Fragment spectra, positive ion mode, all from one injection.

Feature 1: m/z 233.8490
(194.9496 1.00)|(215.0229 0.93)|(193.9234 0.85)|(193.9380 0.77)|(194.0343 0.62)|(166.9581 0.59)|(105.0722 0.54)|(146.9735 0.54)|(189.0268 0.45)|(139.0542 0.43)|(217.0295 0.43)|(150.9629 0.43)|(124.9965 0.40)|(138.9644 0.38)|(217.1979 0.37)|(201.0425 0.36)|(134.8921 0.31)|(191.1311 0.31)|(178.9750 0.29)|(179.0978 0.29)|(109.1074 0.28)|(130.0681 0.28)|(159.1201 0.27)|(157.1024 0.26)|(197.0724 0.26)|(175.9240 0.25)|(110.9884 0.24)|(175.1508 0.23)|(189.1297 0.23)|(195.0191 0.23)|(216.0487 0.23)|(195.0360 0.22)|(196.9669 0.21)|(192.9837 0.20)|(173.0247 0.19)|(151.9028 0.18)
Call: Tentative composition C4BrCl2NNa+. Some main peaks are unassigned, so the spectrum may be mixed. RT = 19 s

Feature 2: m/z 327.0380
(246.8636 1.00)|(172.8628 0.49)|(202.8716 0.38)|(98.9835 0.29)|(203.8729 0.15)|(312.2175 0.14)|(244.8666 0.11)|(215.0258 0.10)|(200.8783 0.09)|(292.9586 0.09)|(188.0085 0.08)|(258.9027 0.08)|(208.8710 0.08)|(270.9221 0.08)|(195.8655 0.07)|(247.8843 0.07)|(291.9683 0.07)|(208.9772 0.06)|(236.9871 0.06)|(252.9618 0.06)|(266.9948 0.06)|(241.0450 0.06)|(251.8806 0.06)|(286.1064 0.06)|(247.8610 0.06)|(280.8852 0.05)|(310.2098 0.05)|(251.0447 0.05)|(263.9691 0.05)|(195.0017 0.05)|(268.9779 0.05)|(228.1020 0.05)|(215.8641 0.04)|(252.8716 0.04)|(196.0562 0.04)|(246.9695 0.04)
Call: Reads as inorganic or metal-containing ion. Estimated probability 0.65. RT = 7 s

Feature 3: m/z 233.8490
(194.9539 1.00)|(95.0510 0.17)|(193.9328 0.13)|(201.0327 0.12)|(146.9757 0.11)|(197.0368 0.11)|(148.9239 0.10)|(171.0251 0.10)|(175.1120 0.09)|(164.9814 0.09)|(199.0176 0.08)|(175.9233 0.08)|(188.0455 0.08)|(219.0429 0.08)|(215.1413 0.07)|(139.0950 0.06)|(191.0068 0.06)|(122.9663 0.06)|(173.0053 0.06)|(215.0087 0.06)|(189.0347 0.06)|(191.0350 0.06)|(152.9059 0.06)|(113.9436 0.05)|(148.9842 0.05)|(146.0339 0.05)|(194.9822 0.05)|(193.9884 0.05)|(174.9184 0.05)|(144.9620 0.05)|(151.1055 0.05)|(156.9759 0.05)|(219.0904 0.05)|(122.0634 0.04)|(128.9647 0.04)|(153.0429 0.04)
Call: Tentative composition C4BrCl2NNa+. Some main peaks are unassigned, so the spectrum may be mixed. RT = 19 s

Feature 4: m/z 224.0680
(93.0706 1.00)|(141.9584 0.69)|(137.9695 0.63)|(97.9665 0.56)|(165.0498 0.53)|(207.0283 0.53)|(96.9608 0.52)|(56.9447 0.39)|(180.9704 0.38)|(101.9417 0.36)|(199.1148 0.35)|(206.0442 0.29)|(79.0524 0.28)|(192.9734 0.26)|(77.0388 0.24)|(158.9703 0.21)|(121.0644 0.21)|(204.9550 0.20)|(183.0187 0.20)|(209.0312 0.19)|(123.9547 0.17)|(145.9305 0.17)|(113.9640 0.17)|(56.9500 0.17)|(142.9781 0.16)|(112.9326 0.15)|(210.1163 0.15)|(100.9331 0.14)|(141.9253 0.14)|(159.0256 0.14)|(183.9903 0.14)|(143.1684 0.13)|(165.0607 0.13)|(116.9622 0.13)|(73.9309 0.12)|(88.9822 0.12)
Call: Unassigned. RT = 6 s

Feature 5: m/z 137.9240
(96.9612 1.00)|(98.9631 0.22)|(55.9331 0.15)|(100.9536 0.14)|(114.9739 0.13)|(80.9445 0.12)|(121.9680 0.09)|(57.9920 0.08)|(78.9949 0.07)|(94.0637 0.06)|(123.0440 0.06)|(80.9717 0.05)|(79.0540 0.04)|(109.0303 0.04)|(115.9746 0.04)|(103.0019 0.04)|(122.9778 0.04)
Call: Reads as inorganic or metal-containing ion. Estimated probability 0.65. RT = 7 s

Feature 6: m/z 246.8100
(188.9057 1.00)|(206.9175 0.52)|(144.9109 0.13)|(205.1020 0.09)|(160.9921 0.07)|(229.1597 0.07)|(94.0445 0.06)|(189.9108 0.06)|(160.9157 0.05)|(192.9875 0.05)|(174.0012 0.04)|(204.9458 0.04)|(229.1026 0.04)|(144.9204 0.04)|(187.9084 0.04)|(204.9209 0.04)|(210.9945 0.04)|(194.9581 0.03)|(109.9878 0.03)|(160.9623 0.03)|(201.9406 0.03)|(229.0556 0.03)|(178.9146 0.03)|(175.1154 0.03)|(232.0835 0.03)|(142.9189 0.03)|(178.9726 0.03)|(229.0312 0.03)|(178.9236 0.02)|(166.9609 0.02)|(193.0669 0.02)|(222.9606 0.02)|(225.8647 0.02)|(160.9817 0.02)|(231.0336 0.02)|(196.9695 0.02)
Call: Reads as inorganic or metal-containing ion. Estimated probability 0.65. RT = 4 s

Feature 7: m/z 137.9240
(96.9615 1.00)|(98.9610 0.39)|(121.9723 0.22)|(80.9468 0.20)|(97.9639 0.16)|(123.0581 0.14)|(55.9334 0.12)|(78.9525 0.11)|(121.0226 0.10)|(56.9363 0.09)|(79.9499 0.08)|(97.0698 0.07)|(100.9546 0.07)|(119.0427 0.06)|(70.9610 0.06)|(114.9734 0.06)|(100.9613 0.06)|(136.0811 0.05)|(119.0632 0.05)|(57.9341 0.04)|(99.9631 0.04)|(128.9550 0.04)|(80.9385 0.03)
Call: Reads as inorganic or metal-containing ion. Estimated probability 0.65. RT = 7 s

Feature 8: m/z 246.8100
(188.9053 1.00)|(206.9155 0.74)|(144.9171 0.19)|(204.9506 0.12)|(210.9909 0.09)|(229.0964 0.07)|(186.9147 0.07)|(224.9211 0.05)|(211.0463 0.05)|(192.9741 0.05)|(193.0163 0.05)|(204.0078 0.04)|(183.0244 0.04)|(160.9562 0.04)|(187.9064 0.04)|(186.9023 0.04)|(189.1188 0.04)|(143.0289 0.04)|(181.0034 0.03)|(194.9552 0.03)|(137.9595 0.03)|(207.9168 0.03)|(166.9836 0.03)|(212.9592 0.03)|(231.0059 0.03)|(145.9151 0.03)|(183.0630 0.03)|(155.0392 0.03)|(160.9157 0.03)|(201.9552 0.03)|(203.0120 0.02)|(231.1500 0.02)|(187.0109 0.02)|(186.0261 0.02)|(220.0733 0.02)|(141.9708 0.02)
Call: Reads as inorganic or metal-containing ion. Estimated probability 0.80. RT = 3 s

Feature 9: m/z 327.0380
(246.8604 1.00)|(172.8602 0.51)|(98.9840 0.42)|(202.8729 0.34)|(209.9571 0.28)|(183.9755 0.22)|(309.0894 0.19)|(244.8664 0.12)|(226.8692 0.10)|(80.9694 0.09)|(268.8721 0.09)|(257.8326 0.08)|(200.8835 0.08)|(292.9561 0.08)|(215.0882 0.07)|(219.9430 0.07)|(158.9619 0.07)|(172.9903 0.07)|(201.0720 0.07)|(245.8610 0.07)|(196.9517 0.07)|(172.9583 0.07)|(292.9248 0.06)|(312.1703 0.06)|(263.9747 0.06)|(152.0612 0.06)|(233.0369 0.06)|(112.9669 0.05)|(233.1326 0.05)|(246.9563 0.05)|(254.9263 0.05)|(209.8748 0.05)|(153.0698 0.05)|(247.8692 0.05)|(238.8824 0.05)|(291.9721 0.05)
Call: Reads as inorganic or metal-containing ion. Estimated probability 0.65. RT = 7 s

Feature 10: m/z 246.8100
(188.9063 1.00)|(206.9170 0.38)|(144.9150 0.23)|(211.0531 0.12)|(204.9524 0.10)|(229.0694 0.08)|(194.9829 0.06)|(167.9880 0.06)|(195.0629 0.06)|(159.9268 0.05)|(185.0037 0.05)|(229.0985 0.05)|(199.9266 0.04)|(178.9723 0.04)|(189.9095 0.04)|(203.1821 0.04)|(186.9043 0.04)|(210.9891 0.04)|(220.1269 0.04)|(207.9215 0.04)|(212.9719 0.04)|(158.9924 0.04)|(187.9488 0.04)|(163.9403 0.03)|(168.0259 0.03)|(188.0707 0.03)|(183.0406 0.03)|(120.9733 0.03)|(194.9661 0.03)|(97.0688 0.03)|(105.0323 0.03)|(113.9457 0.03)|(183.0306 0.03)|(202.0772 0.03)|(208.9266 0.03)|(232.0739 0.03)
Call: Reads as inorganic or metal-containing ion. Estimated probability 0.65. RT = 2 s

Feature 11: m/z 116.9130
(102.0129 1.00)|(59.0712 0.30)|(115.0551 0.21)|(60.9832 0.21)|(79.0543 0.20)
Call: Unknown. RT = 5 s

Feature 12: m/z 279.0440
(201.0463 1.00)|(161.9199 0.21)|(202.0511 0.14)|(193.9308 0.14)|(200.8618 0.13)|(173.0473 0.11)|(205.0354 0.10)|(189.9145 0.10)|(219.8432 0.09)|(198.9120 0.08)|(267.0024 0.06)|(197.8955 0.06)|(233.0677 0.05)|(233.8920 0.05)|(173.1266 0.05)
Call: Formula candidates: C12H11N2O4S+ (score 0.39, explains 37%). RT = 4 s

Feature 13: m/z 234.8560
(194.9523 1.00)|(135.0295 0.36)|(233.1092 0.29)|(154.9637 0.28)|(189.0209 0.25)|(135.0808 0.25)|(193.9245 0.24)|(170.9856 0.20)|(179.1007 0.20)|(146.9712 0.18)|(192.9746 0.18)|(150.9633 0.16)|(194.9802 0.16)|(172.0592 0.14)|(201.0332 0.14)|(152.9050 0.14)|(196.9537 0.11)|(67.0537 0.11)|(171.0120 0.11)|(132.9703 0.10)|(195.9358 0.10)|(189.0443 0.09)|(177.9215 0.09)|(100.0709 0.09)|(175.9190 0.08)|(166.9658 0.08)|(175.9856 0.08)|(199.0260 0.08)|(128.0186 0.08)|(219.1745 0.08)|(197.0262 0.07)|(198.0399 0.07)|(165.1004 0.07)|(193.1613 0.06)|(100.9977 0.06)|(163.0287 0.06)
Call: No annotation. RT = 2 s

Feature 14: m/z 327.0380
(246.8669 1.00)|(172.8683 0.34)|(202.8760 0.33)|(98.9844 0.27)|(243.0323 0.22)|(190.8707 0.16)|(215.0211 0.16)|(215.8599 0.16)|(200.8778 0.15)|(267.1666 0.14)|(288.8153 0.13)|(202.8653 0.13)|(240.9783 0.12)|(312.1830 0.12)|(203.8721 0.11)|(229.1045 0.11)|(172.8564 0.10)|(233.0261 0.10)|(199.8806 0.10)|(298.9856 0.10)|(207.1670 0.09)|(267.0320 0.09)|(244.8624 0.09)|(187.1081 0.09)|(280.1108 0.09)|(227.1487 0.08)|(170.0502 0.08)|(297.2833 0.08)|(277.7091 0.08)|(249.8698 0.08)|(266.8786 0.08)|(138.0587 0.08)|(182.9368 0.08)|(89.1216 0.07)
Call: Reads as inorganic or metal-containing ion. Estimated probability 0.65. RT = 6 s

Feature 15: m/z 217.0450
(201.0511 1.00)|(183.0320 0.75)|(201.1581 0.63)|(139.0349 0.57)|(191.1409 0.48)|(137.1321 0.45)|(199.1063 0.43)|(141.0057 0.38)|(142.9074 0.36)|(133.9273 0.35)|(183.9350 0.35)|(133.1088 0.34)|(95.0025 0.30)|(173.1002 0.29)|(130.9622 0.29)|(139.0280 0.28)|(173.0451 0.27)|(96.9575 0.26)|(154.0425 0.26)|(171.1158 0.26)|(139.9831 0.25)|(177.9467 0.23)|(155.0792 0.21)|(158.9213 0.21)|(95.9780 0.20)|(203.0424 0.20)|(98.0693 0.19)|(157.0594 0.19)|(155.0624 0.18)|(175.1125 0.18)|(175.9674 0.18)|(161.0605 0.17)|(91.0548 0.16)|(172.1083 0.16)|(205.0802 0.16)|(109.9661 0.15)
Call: No annotation. RT = 22 s

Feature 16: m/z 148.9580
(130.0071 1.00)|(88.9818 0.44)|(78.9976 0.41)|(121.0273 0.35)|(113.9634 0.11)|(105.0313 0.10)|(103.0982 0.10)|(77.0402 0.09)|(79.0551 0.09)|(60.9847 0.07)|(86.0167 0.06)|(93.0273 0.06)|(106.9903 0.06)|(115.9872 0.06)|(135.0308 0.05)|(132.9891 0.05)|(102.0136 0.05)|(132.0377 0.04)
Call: No annotation. RT = 6 s

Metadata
Instrument: Xevo TQ MS
Sample: run type: blank
Study: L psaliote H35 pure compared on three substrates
